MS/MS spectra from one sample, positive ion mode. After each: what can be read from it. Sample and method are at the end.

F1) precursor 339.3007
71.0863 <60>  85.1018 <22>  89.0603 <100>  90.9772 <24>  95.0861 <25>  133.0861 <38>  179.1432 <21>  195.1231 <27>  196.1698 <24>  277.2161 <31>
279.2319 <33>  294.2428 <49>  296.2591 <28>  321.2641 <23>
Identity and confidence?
Ion formula probably C20H39N2O2+. Another ion of the same compound would help confirm this. Confidence 0.53. Retention 5.1 min.
Peak formulas, by exact mass: 296.2591 = C18H34NO2+ loss of C2H5N; 294.2428 = C18H32NO2+ loss of C2H7N; 279.2319 = C18H31O2+ loss of C2H8N2; 196.1698 = C12H22NO+ loss of C8H17NO; 179.1432 = C12H19O+ loss of C8H20N2O; 95.0861 = C7H11+; 85.1018 = C6H13+; 71.0863 = C5H11+

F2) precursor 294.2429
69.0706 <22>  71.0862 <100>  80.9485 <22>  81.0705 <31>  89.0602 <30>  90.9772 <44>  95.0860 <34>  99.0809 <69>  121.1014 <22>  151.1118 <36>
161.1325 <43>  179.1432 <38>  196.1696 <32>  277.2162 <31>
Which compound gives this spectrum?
A weak lead: FA 18:3;O amide, C18H31NO2, [M+H]+. Confidence 0.50. Retention 5.1 min.
Peak formulas, by exact mass: 277.2162 = C18H29O2+ loss of NH3; 196.1696 = C12H22NO+ loss of C6H10O; 179.1432 = C12H19O+ loss of C6H13NO; 161.1325 = C12H17+ loss of C6H15NO2; 151.1118 = C10H15O+ loss of C8H17NO; 121.1014 = C9H13+ loss of C9H19NO2; 99.0809 = C6H11O+ loss of C12H21NO; 95.0860 = C7H11+ loss of C11H21NO2; 81.0705 = C6H9+; 71.0862 = C5H11+; 69.0706 = C5H9+

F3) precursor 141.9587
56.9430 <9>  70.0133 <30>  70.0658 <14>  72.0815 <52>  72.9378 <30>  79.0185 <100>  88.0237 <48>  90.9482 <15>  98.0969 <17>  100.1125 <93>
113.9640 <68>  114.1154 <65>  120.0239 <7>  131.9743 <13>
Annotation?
Probably not a sample metabolite as such: iron adduct ion, FeC3H4NO2+. This scan alone may not settle the call. Confidence 0.95. Retention 5.1 min.

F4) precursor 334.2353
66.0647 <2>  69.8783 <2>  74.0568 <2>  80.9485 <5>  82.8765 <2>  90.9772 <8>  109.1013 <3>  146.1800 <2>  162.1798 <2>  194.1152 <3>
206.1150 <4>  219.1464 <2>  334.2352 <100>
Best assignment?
Ion formula C18H33NNaO3+; adduct and structure open. Another ion of the same compound would help confirm this. Retention 5.1 min.

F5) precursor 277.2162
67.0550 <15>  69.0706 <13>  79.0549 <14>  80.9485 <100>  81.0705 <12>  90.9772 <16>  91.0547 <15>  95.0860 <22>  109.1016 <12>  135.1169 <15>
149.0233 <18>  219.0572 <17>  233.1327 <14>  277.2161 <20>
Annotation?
Ion formula C18H29O2+; adduct and structure open. Much of the strong signal is not assigned to this ion. Retention 5.1 min.

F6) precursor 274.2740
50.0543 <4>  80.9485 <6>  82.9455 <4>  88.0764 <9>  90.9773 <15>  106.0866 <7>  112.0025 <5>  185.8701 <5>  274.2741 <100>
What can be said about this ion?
Ion formula C16H36NO2+; adduct and structure open. Retention 5.1 min.

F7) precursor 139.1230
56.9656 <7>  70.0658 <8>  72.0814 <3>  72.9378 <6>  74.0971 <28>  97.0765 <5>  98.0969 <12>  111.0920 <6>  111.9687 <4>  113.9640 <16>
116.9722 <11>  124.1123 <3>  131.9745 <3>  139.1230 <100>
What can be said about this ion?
Ion formula probably C8H15N2+. This spectrum alone may not be enough to confirm it. Confidence 0.73. Retention 5.2 min.
Peak formulas, by exact mass: 139.1230 = C8H15N2+ (precursor); 111.0920 = C6H11N2+ loss of C2H4; 98.0969 = C6H12N+ loss of C2H3N; 97.0765 = C5H9N2+ loss of C3H6; 74.0971 = C4H12N+ loss of C4H3N; 72.0814 = C4H10N+ loss of C4H5N; 70.0658 = C4H8N+ loss of C4H7N

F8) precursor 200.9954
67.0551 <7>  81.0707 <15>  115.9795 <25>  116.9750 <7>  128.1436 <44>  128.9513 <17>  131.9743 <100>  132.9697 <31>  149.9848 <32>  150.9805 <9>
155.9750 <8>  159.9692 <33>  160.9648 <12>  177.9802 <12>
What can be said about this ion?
Likely inorganic or metal-containing ion. Confidence 0.80. Retention 5.2 min.

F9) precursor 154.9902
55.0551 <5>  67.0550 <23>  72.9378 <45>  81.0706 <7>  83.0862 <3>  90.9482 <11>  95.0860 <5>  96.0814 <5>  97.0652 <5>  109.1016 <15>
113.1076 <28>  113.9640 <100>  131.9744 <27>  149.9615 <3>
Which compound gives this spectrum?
Probably not a sample metabolite as such: iron adduct ion, FeC4H7N2O+. Confidence 0.94. Retention 5.2 min.

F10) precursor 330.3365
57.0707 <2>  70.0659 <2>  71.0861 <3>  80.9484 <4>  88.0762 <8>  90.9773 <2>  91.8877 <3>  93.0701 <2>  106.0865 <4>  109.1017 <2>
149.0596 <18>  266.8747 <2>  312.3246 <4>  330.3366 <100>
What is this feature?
Ion formula C20H44NO2+; adduct and structure open. Retention 5.2 min.

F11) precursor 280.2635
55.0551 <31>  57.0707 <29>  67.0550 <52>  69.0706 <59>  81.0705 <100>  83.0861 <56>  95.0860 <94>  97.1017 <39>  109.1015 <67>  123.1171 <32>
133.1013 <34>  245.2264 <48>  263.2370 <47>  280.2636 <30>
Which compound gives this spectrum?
A weak lead: FA 18:2 amide, C18H33NO, [M+H]+. Confidence 0.66. Retention 5.2 min.
Peak formulas, by exact mass: 280.2636 = C18H34NO+ (precursor); 263.2370 = C18H31O+ loss of NH3; 245.2264 = C18H29+ loss of H2O + NH3; 133.1013 = C10H13+ loss of C8H21NO; 123.1171 = C9H15+ loss of C9H19NO; 109.1015 = C8H13+ loss of C10H21NO; 97.1017 = C7H13+ loss of C11H21NO; 95.0860 = C7H11+ loss of C11H23NO; 83.0861 = C6H11+ loss of C12H23NO; 81.0705 = C6H9+ loss of C12H25NO; 69.0706 = C5H9+; 67.0550 = C5H7+; 57.0707 = C4H9+; 55.0551 = C4H7+

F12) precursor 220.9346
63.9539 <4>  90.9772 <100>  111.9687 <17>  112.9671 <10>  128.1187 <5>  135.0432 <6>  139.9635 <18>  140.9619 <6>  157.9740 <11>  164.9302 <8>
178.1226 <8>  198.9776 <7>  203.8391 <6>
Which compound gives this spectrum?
Likely inorganic or metal-containing ion. Confidence 0.80. Retention 5.2 min.

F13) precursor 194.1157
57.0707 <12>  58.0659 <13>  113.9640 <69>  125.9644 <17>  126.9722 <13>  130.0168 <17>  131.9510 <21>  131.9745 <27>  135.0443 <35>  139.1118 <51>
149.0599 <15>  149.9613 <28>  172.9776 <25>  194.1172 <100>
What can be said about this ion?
Likely inorganic or metal-containing ion. This scan alone may not settle the call. Confidence 0.78. Retention 5.3 min.

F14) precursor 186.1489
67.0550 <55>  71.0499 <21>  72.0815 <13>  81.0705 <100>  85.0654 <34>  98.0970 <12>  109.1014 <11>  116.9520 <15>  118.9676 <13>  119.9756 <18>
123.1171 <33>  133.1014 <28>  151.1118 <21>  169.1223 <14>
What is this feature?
Ion C10H20NO2+, likely [M+NH4]+ of C10H16O2; structure open. Confidence 0.78. Retention 5.3 min.
Peak formulas, by exact mass: 169.1223 = C10H17O2+ loss of NH3; 151.1118 = C10H15O+ loss of H2O + NH3; 133.1014 = C10H13+ loss of 2 H2O + NH3; 123.1171 = C9H15+ loss of CH5NO2; 109.1014 = C8H13+ loss of C2H7NO2; 85.0654 = C5H9O+ loss of C5H11NO; 81.0705 = C6H9+ loss of C4H11NO2; 71.0499 = C4H7O+ loss of C6H13NO; 67.0550 = C5H7+ loss of C5H13NO2

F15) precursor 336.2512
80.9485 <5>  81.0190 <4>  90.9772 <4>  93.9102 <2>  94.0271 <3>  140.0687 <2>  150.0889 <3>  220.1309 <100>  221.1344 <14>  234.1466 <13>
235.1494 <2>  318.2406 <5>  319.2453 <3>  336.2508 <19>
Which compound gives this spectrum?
Ion C18H35NNaO3+, likely [M+Na]+ of C18H35NO3; structure open. This scan alone may not settle the call. Confidence 0.87. Retention 5.3 min.
Peak formulas, by exact mass: 336.2508 = C18H35NNaO3+ (precursor); 318.2406 = C18H33NNaO2+ loss of H2O; 234.1466 = C12H21NNaO2+ loss of C6H14O; 220.1309 = C11H19NNaO2+ loss of C7H16O

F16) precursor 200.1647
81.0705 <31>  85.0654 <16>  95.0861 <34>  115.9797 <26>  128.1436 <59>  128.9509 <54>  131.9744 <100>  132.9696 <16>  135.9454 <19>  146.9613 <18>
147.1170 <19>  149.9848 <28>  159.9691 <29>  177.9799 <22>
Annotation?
Ion formula probably C11H22NO2+. This scan alone may not settle the call. Much of the strong signal is not assigned to this ion. Retention 5.3 min.

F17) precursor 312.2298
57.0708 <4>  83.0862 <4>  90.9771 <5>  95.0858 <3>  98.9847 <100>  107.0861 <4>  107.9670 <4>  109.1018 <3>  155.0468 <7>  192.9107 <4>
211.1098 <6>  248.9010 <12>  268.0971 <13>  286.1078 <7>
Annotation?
Ion C14H35NO4P+, likely [M+NH4]+ of C14H31O4P; structure open. Confidence 0.70. Retention 5.3 min.
Peak formulas, by exact mass: 211.1098 = C8H20O4P+ loss of C6H15N; 155.0468 = C4H12O4P+ loss of C10H23N; 98.9847 = H4O4P+; 57.0708 = C4H9+

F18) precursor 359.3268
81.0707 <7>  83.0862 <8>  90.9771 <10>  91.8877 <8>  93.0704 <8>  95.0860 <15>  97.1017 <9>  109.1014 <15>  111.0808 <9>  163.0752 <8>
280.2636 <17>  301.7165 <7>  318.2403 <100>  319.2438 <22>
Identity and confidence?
Ion formula probably C20H43N2O3+. This spectrum alone may not be enough to confirm it. Much of the strong signal is not assigned to this ion. Retention 5.3 min.

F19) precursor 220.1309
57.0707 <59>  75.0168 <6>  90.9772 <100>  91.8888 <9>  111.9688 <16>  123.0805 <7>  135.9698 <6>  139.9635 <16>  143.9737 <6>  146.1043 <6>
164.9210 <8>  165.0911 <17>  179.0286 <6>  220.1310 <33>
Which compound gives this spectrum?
Likely inorganic or metal-containing ion. This scan alone may not settle the call. Confidence 0.78. Retention 5.3 min.

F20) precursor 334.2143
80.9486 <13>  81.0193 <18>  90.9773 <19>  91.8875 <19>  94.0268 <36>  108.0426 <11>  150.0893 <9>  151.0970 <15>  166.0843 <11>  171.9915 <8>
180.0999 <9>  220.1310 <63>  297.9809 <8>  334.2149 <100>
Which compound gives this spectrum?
Ion formula probably C18H33KNO2+. Another ion of the same compound would help confirm this. Much of the strong signal is not assigned to this ion. Retention 5.3 min.

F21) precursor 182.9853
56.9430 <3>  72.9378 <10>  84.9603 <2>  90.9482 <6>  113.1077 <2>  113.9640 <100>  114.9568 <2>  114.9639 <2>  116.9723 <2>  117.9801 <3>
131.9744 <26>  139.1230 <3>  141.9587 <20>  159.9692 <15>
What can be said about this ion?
Likely inorganic or metal-containing ion. Confidence 0.80. Retention 5.3 min.

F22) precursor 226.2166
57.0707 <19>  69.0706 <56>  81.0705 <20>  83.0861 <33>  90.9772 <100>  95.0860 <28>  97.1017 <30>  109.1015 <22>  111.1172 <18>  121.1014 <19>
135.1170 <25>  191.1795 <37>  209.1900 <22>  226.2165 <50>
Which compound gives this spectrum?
Ion formula C14H28NO+; adduct and structure open. Class: Fatty Acyls. Confidence 1.00. Retention 5.4 min.
Peak formulas, by exact mass: 226.2165 = C14H28NO+ (precursor); 209.1900 = C14H25O+ loss of NH3; 191.1795 = C14H23+ loss of H2O + NH3; 121.1014 = C9H13+ loss of C5H15NO; 111.1172 = C8H15+ loss of C6H13NO; 109.1015 = C8H13+ loss of C6H15NO; 97.1017 = C7H13+ loss of C7H15NO; 95.0860 = C7H11+ loss of C7H17NO; 83.0861 = C6H11+ loss of C8H17NO; 81.0705 = C6H9+ loss of C8H19NO; 69.0706 = C5H9+ loss of C9H19NO; 57.0707 = C4H9+ loss of C10H19NO

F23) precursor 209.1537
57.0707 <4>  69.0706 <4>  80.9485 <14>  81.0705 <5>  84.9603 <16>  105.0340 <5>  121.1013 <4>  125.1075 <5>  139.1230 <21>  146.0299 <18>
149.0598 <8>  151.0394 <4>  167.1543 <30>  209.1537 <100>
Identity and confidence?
Ion formula probably C13H21O2+. This scan alone may not settle the call. Retention 5.4 min.

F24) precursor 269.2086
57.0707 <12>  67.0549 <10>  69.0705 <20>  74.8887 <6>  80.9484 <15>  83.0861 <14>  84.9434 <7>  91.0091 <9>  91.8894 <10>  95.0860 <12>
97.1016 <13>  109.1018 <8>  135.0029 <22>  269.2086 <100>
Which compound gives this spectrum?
Ion C14H30NaO3+, likely [M+Na]+ of C14H30O3; structure open. Another ion of the same compound would help confirm this. Confidence 0.92. Retention 5.4 min.
Peak formulas, by exact mass: 269.2086 = C14H30NaO3+ (precursor); 109.1018 = C8H13+ loss of C6H17NaO3; 97.1016 = C7H13+ loss of C7H17NaO3; 95.0860 = C7H11+ loss of C7H19NaO3; 83.0861 = C6H11+ loss of C8H19NaO3; 69.0705 = C5H9+; 67.0549 = C5H7+; 57.0707 = C4H9+

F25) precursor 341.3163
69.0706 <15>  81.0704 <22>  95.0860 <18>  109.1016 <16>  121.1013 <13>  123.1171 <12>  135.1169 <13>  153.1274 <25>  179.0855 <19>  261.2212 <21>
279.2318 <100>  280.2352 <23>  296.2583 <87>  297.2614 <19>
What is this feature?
Ion formula probably C20H41N2O2+. This scan alone may not settle the call. Confidence 0.73. Retention 5.4 min.
Chance of each structure for C20H40N2O2 [M+H]+: CC(C)CCC(CC(=O)NCCCN(C)C)C1CCOC(C)(C)C1: 0.20; other: 0.80
Peak formulas, by exact mass: 296.2583 = C18H34NO2+ loss of C2H7N; 153.1274 = C10H17O+ loss of C10H24N2O; 135.1169 = C10H15+; 123.1171 = C9H15+; 121.1013 = C9H13+; 109.1016 = C8H13+; 95.0860 = C7H11+; 81.0704 = C6H9+; 69.0706 = C5H9+

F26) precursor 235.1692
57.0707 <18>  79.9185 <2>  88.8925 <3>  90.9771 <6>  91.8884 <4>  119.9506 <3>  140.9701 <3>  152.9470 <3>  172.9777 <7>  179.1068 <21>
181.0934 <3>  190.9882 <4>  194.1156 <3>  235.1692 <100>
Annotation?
[M+H]+ of C15H22O2, probably 3,5-Ditert-butyl-4-hydroxybenzaldehyde, CC(C)(C)c1cc(C=O)cc(C(C)(C)C)c1O. Retention 5.4 min.

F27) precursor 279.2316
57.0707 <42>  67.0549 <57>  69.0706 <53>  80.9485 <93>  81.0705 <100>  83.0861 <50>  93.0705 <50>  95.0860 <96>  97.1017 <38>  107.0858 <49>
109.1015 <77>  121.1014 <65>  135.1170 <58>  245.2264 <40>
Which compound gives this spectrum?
A weak lead: FA 18:2;O, C18H32O3, [M+H-H2O]+. Confidence 0.54. Retention 5.5 min.
Peak formulas, by exact mass: 135.1170 = C10H15+ loss of C8H16O2; 121.1014 = C9H13+ loss of C9H18O2; 109.1015 = C8H13+ loss of C10H18O2; 107.0858 = C8H11+ loss of C10H20O2; 97.1017 = C7H13+ loss of C11H18O2; 95.0860 = C7H11+ loss of C11H20O2; 93.0705 = C7H9+ loss of C11H22O2; 83.0861 = C6H11+ loss of C12H20O2; 81.0705 = C6H9+ loss of C12H22O2; 69.0706 = C5H9+; 67.0549 = C5H7+; 57.0707 = C4H9+

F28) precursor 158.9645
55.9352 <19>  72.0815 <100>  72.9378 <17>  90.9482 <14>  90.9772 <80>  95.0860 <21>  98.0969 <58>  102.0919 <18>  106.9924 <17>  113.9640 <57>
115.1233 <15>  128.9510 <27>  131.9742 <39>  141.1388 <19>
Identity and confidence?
Likely inorganic or metal-containing ion. This scan alone may not settle the call. Confidence 0.78. Retention 5.5 min.

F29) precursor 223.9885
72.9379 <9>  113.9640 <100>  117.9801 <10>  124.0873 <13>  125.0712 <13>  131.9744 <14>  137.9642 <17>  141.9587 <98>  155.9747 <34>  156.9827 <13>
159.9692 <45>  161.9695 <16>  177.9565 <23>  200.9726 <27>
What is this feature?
Likely inorganic or metal-containing ion. Confidence 0.80. Retention 5.5 min.

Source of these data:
MS platform: Q Exactive
Study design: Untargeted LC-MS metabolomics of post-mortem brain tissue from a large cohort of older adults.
Material: standard mix
Run type: standard
Project: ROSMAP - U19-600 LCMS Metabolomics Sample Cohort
Tags: brain
